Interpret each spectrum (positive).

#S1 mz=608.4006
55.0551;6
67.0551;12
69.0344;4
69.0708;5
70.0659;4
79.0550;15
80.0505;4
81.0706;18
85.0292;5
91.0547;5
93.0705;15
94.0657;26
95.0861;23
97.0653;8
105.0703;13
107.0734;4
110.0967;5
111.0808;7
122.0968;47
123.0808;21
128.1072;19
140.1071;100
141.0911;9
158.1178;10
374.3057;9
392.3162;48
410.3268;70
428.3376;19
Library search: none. Formula: undetermined. Mass differences fit C6H12O6 to 428.3376. Low-mass fragments fit 140.1071 C8H14NO+, 122.0968 C8H12N+, 94.0657 C6H8N+. Collision energy 27.5.

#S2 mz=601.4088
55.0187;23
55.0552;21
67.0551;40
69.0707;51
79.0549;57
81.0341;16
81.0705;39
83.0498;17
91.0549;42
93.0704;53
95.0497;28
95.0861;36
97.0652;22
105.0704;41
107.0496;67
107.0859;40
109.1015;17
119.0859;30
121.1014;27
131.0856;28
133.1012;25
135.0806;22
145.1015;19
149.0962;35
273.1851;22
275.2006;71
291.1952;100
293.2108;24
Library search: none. Formula: undetermined. Low-mass fragments fit 107.0496 C7H7O+, 93.0704 C7H9+, 91.0549 C7H7+. Possible markers: 91.0549 (benzyl or tropylium). Collision energy 27.5.

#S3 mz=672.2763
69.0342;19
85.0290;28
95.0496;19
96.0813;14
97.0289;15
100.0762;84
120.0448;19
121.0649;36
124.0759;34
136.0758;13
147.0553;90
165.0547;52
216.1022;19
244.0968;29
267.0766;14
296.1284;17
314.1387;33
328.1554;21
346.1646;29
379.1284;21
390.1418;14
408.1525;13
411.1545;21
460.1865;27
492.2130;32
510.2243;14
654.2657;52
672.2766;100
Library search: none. Formula candidates: C33H42N3O12+ (87% of fragment height). Mass differences fit C6H10O5 to 510.2243, C6H12O6 to 492.2130. Low-mass fragments fit 147.0553 C8H7N2O+, 121.0649 C8H9O+, 100.0762 C5H10NO+. Collision energy 27.5.

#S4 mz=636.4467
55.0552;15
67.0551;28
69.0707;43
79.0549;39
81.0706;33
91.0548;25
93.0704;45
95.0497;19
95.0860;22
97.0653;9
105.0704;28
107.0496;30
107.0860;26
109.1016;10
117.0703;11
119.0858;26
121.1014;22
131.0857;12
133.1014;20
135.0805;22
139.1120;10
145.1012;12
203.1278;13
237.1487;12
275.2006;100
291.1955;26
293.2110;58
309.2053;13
Fragments: 293.2110 C18H29O3+, 275.2006 C18H27O2+, 93.0704 C7H9+, 69.0707 C5H9+. C36H62NO8+; most likely C36H58O8 as [M+NH4]+. No structure assigned. Collision energy 27.5.

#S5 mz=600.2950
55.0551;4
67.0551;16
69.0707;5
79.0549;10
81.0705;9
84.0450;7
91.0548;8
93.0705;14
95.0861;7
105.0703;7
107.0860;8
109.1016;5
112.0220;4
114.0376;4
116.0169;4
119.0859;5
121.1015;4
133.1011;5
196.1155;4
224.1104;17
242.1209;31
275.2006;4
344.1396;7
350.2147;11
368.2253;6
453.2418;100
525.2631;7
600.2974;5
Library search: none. Formula candidates: C28H46N3O9S+ (87% of fragment height). Low-mass fragments fit 93.0705 C7H9+, 81.0705 C6H9+, 79.0549 C6H7+. Collision energy 27.5.

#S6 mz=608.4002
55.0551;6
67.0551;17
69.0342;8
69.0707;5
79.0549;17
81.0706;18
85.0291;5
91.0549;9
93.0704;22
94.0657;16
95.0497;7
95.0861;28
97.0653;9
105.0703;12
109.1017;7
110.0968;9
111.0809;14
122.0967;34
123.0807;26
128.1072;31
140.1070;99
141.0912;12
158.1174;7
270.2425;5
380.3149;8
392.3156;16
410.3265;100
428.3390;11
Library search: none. Formula candidates: C30H58NO11+ (88% of fragment height). If C30H58NO11+: assigned ions: 410.3265 C24H44NO4+, 123.0807 C8H11O+, 95.0861 C7H11+, 93.0704 C7H9+, 81.0706 C6H9+, 67.0551 C5H7+. Mass differences fit C6H12O6 to 428.3390. Collision energy 27.5.

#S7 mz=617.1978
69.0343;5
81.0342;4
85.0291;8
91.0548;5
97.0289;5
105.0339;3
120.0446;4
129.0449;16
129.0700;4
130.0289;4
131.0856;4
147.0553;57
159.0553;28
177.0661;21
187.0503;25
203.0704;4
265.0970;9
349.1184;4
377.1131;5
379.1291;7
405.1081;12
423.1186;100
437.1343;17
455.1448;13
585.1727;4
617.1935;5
Tentative composition C29H33N2O13+. Collision energy 27.5.

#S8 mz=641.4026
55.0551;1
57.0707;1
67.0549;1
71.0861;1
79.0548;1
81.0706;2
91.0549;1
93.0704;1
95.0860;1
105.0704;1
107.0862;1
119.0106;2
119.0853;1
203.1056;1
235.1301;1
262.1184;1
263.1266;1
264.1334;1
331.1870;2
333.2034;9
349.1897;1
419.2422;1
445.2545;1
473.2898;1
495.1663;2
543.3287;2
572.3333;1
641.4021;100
Fragment formulas: 119.0106 C5H4NaO2+, 81.0706 C6H9+, 67.0549 C5H7+. Tentative composition C36H58NaO8+. Collision energy 27.5.

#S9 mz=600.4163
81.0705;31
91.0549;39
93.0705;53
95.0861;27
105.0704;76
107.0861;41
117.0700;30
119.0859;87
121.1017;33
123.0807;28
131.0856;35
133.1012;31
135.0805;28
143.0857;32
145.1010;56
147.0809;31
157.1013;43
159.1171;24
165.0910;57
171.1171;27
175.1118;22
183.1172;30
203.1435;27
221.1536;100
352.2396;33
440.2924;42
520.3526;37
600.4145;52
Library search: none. Formula: undetermined. Low-mass fragments fit 119.0859 C9H11+, 105.0704 C8H9+, 93.0705 C7H9+. Collision energy 27.5.

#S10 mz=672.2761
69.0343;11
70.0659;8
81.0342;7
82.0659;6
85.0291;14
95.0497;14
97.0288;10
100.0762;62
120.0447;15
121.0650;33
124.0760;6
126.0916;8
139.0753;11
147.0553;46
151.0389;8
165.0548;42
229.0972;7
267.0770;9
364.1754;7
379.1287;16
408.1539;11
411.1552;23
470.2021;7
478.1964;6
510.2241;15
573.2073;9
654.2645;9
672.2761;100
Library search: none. Formula candidates: C32H37F3N7O6+ (92% of fragment height); C33H42N3O12+ (85% of fragment height). Top candidate: [M+H]+ of C32H36F3N7O6. Mass differences fit C6H10O5 to 510.2241. Low-mass fragments fit 147.0553 C8H7N2O+, 121.0650 C8H9O+, 100.0762 C5H10NO+. Collision energy 27.5.

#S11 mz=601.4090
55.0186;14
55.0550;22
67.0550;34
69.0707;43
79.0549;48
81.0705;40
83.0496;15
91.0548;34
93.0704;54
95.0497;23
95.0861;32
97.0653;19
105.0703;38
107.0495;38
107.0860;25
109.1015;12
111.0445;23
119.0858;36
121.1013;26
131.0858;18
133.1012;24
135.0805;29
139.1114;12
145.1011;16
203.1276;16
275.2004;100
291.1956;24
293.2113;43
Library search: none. Formula: undetermined. Low-mass fragments fit 93.0704 C7H9+, 81.0705 C6H9+, 79.0549 C6H7+. Collision energy 27.5.

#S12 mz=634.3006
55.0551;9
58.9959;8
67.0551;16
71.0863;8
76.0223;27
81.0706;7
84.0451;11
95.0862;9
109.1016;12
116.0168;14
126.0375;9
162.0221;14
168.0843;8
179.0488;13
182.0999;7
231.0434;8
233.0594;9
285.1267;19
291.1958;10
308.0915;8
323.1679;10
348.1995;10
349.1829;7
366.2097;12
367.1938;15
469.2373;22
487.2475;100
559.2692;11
C28H48N3O11S+; most likely C28H47N3O11S as [M+H]+. No structure assigned. Likely class: Carboxylic acids and derivatives. Collision energy 27.5.

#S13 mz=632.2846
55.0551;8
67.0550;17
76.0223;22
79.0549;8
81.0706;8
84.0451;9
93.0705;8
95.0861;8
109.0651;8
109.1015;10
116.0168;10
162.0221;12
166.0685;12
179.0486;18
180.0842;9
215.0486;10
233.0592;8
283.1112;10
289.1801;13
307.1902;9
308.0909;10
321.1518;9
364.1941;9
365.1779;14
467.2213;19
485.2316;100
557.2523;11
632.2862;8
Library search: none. Formula: undetermined. Low-mass fragments fit 109.1015 C8H13+, 84.0451 C4H6NO+, 81.0706 C6H9+. Collision energy 27.5.

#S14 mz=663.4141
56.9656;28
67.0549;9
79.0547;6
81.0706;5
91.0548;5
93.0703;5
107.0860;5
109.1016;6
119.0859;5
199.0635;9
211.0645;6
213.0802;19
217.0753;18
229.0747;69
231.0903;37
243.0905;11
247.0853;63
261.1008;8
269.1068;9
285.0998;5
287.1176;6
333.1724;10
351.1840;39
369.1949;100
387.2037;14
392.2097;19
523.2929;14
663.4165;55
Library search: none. Formula: undetermined. Low-mass fragments fit 109.1016 C8H13+, 91.0548 C7H7+, 79.0547 C6H7+. Collision energy 27.5.

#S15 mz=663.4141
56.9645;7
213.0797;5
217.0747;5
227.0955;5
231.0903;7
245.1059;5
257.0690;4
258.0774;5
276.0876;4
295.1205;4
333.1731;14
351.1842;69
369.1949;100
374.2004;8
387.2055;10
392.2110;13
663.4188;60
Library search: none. Formula candidates: C36H60N2O7P+ (93% of fragment height). Collision energy 27.5.

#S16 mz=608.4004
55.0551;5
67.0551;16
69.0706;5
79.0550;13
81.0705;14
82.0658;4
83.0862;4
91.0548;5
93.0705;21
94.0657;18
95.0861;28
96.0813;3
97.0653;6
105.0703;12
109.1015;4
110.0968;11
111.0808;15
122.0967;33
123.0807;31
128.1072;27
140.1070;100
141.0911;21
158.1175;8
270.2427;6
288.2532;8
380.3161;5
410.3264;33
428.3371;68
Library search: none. Formula candidates: C30H58NO11+ (92% of fragment height). Mass differences fit C6H12O6 to 428.3371. Low-mass fragments fit 140.1070 C8H14NO+, 123.0807 C8H11O+, 122.0967 C8H12N+. Collision energy 27.5.

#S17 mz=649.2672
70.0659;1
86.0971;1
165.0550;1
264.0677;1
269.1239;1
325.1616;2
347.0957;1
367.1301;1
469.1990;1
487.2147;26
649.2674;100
C27H46NaO16+; most likely C27H46O16 as [M+Na]+. No structure assigned. Collision energy 27.5.

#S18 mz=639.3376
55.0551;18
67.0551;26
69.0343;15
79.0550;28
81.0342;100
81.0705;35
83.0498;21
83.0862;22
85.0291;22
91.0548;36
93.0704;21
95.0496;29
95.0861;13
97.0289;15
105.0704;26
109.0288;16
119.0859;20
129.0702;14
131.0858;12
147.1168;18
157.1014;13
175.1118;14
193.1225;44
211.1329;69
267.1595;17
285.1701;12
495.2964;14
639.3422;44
Peaks explained: 211.1329 C12H19O3+, 193.1225 C12H17O2+, 81.0342 C5H5O+. Tentative composition C33H51O12+. Collision energy 27.5.

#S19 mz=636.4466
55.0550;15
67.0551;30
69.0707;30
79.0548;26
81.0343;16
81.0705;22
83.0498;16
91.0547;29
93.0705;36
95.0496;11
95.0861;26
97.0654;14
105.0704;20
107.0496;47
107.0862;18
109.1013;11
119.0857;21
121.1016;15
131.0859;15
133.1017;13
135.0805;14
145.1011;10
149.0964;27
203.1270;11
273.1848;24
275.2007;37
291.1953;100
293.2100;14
C36H62NO8+; most likely C36H58O8 as [M+NH4]+. No structure assigned. Collision energy 27.5.

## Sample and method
Study organism: Hydrangea macrophylla
Instrument: Q Exactive
Data set: Reference metabolome of Hydrangea macrophylla, several tissues, redundant spectra removed
